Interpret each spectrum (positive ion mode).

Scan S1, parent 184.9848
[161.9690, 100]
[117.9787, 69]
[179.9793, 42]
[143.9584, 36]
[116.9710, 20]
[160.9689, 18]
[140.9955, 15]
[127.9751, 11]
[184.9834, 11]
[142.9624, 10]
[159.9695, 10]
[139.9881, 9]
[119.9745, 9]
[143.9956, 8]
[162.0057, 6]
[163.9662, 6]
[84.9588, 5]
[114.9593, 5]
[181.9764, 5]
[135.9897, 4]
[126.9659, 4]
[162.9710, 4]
Reads as inorganic or metal-containing ion. Confidence 0.80. Observed at 14.8 min.

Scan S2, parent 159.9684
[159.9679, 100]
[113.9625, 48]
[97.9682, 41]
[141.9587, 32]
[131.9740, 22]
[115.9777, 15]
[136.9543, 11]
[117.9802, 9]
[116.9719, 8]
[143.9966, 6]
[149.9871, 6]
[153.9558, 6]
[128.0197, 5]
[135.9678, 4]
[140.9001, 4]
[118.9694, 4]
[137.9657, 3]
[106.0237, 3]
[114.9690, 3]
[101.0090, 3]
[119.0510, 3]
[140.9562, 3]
Reads as inorganic or metal-containing ion. Confidence 0.80. Observed at 14.8 min.

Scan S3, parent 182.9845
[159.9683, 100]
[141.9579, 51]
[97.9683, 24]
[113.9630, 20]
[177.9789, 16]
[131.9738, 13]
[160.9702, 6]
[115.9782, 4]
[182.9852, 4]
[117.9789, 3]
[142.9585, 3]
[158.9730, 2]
Reads as inorganic or metal-containing ion. Confidence 0.80. Observed at 14.8 min.

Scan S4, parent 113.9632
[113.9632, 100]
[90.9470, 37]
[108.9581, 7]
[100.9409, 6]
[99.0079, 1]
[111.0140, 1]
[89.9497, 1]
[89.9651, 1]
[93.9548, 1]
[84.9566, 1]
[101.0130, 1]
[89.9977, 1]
Reads as inorganic or metal-containing ion. Confidence 0.80. Observed at 14.8 min.

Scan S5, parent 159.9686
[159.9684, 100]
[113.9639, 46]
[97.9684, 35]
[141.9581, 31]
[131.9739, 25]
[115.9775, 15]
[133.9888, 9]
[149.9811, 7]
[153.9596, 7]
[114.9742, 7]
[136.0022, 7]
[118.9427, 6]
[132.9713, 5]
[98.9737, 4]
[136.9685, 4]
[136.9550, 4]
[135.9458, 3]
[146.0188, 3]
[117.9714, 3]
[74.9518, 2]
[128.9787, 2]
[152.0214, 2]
Reads as inorganic or metal-containing ion. Confidence 0.80. Observed at 14.9 min.

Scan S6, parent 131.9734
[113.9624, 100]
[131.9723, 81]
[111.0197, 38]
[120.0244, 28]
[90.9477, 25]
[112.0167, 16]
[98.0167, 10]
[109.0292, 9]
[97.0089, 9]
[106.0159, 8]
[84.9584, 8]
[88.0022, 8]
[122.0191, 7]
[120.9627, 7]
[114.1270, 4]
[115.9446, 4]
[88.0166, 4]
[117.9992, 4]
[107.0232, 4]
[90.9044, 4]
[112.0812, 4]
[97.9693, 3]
Reads as inorganic or metal-containing ion. Confidence 0.80. Observed at 14.9 min.

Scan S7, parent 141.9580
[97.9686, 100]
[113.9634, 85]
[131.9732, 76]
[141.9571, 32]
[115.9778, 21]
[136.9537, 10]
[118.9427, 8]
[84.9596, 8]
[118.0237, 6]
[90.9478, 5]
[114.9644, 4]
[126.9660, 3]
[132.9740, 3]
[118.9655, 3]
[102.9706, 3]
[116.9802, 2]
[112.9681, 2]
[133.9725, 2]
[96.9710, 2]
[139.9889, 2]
Reads as inorganic or metal-containing ion. Confidence 0.80. Observed at 14.9 min.

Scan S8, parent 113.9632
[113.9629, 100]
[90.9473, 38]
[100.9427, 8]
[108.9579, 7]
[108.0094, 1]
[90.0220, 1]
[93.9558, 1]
Reads as inorganic or metal-containing ion. Confidence 0.80. Observed at 14.9 min.

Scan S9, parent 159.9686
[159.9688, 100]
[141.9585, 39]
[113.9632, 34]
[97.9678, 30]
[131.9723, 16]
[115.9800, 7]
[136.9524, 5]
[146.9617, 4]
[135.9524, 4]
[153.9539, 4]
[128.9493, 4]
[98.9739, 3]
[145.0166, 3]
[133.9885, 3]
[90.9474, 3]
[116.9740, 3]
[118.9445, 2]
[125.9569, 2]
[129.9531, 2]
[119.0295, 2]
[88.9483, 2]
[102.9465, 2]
Reads as inorganic or metal-containing ion. Confidence 0.80. Observed at 14.9 min.

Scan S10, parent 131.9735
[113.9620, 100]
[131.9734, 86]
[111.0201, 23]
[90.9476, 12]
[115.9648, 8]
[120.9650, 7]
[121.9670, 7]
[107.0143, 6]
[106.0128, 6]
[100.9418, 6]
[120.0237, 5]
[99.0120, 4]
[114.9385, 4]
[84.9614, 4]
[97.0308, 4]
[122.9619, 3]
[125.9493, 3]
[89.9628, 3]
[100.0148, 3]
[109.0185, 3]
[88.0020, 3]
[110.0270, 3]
Reads as inorganic or metal-containing ion. Confidence 0.80. Observed at 14.9 min.

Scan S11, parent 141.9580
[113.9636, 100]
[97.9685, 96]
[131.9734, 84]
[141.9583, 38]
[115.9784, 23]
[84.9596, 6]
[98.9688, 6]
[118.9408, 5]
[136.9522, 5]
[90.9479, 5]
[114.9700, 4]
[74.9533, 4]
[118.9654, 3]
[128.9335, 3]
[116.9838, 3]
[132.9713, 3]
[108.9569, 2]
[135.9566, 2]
Reads as inorganic or metal-containing ion. Confidence 0.80. Observed at 14.9 min.

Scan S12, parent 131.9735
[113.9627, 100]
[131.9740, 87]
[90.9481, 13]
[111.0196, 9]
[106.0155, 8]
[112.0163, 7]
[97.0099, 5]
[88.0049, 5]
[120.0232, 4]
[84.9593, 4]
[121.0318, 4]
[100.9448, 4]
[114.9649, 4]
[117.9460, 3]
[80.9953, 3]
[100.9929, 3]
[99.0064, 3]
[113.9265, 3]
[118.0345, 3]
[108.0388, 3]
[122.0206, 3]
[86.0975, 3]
Reads as inorganic or metal-containing ion. Confidence 0.80. Observed at 14.9 min.

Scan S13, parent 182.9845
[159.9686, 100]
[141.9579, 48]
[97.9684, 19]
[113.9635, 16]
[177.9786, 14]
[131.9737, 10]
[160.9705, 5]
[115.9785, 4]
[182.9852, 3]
Reads as inorganic or metal-containing ion. Confidence 0.80. Observed at 14.9 min.

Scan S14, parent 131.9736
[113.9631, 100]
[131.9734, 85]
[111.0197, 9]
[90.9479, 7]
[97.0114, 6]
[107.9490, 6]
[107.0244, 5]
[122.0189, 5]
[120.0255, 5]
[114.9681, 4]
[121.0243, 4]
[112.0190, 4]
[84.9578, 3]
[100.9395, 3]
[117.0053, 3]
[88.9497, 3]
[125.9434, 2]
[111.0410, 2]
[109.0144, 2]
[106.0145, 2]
Reads as inorganic or metal-containing ion. Confidence 0.80. Observed at 14.9 min.

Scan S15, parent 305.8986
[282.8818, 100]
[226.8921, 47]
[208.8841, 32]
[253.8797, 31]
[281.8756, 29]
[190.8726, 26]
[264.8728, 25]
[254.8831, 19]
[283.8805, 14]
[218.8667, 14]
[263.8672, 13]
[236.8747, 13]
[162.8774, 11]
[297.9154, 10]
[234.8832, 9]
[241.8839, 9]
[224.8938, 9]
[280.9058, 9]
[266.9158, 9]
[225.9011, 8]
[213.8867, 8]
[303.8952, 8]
Reads as inorganic or metal-containing ion. Confidence 0.65. Observed at 14.9 min.

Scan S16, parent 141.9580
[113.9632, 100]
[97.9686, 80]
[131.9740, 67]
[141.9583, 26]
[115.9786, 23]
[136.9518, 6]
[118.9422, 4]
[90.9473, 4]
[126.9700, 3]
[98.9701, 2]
Reads as inorganic or metal-containing ion. Confidence 0.80. Observed at 14.9 min.

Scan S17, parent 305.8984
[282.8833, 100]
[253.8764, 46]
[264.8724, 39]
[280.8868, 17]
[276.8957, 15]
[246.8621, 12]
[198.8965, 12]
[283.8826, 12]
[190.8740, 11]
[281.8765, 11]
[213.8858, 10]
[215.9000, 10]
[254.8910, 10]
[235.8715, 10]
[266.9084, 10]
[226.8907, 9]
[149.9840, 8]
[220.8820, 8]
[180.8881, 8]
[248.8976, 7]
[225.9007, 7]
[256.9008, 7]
Reads as inorganic or metal-containing ion. Confidence 0.65. Observed at 15.0 min.

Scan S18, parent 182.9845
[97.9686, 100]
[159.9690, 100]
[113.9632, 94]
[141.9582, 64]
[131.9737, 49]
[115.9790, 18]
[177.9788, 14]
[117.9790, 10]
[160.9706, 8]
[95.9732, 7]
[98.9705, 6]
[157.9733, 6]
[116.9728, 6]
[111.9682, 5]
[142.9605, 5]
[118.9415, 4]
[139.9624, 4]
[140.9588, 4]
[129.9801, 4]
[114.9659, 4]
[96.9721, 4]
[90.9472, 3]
Reads as inorganic or metal-containing ion. Confidence 0.80. Observed at 15.0 min.

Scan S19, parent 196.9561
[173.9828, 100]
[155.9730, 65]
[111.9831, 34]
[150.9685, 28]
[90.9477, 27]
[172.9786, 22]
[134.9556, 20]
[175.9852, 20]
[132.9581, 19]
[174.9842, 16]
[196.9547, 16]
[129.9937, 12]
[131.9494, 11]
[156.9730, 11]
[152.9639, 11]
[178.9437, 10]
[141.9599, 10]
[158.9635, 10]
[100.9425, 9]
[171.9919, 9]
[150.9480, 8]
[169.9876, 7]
Reads as inorganic or metal-containing ion. Confidence 0.80. Observed at 15.0 min.

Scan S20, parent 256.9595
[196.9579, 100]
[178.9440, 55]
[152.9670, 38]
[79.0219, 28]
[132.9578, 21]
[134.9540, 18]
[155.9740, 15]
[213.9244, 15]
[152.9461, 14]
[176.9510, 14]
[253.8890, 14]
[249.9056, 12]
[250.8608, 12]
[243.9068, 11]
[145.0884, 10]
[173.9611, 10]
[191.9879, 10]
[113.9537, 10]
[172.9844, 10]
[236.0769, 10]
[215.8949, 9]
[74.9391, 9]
Reads as inorganic or metal-containing ion. Confidence 0.65. Observed at 15.0 min.

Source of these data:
Species: Mus musculus
Instrument: Bruker impact HD (Q-TOF)
Preparation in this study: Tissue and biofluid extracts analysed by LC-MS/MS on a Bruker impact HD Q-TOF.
Sample metadata: time: embryonic day 17.5
Data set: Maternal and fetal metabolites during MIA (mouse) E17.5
